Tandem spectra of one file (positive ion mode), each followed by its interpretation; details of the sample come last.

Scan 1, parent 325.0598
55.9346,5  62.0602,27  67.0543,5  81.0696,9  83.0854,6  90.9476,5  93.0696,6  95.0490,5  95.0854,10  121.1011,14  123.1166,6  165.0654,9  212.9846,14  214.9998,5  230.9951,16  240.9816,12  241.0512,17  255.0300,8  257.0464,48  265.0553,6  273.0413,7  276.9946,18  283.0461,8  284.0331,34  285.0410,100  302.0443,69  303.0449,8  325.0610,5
Reads as iron adduct ion (FeC13H19NO5+). Retention 1.9 min.

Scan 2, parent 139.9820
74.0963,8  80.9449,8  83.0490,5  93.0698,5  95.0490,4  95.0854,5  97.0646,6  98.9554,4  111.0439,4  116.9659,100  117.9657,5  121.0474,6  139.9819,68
No formula scored well. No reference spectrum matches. Retention 1.9 min.

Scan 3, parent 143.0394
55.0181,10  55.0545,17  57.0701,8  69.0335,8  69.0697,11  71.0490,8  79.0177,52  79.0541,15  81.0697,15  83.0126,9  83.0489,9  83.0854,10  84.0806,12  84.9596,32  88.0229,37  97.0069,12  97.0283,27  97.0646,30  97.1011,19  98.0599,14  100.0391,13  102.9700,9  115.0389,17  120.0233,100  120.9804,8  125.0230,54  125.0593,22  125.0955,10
Low-mass fragments fit 98.0599 C5H8NO+, 97.0646 C6H9O+, 83.0489 C5H7O+, 81.0697 C6H9+, 79.0541 C6H7+, 71.0490 C4H7O+, 69.0697 C5H9+, 69.0335 C4H5O+. No formula scored well. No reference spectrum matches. Retention 1.9 min.

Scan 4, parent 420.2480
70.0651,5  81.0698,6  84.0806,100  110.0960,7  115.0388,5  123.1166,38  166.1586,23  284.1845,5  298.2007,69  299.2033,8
Ranked ion formulas (unconfirmed): C22H34N3O5+, score 0.67; C18H40NNaO6P+, score 0.33. The first would be C22H33N3O5 as [M+H]+. Assuming C22H34N3O5+: fragment formulas: 298.2007 C16H28NO4+, 284.1845 C15H26NO4+, 166.1586 C11H20N+, 123.1166 C9H15+, 115.0388 C5H7O3+, 110.0960 C7H12N+, 84.0806 C5H10N+, 81.0698 C6H9+, 70.0651 C4H8N+. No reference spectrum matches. Retention 1.9 min.

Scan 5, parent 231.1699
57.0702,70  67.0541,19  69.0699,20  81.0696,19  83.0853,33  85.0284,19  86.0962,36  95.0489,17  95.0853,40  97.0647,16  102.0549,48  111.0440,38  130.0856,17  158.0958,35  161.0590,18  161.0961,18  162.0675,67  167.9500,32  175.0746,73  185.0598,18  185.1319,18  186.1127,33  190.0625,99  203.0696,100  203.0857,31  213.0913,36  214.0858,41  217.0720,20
Tentative composition C11H23N2O3+. A better scan would help confirm this. Retention 1.9 min.

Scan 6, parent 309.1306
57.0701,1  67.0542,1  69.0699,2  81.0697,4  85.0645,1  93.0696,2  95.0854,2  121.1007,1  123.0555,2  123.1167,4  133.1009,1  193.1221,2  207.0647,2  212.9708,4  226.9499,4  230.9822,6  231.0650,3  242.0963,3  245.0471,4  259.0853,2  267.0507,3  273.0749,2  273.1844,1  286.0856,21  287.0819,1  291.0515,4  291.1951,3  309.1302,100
Ion formula C14H22NaO6+; adduct and structure open. A better scan would help confirm this. Retention 1.8 min.

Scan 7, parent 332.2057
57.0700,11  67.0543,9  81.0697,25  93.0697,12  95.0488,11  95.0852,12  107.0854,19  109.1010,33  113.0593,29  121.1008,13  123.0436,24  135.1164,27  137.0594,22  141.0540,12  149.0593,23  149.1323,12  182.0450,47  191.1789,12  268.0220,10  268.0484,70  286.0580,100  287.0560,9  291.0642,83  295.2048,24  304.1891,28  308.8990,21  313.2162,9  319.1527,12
Tentative composition C16H30NO6+. A better scan would help confirm this. Retention 1.9 min.
Assigned peaks: 57.0700 C4H9+ | 67.0543 C5H7+ | 81.0697 C6H9+ | 93.0697 C7H9+ | 95.0488 C6H7O+ | 95.0852 C7H11+ | 107.0854 C8H11+ | 109.1010 C8H13+ | 113.0593 C6H9O2+ | 121.1008 C9H13+ | 123.0436 C7H7O2+ | 135.1164 C10H15+ loss of C6H15NO6 | 137.0594 C8H9O2+ loss of C8H21NO4 | 141.0540 C7H9O3+ loss of C9H21NO3 | 149.0593 C9H9O2+ loss of C7H21NO4 | 149.1323 C11H17+ loss of C5H13NO6 | 182.0450 C8H8NO4+ loss of C8H22O2 | 191.1789 C14H23+ loss of C2H7NO6

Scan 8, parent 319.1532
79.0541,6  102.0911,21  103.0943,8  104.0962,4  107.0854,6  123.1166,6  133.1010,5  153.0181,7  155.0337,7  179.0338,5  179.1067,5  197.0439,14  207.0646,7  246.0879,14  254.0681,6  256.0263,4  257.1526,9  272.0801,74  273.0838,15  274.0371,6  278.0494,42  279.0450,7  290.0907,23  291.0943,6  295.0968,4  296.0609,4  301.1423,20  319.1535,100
Ion formula C18H23O5+; adduct and structure open. A better scan would help confirm this. Much of the strong signal is not assigned to this ion. Retention 1.9 min.

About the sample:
Instrument: Q Exactive
Run type: blank
Method: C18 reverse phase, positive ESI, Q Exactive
Title: Chemical and Genetic Fungal Diversity
Tags: LCMS, ALTERNARIA
Repository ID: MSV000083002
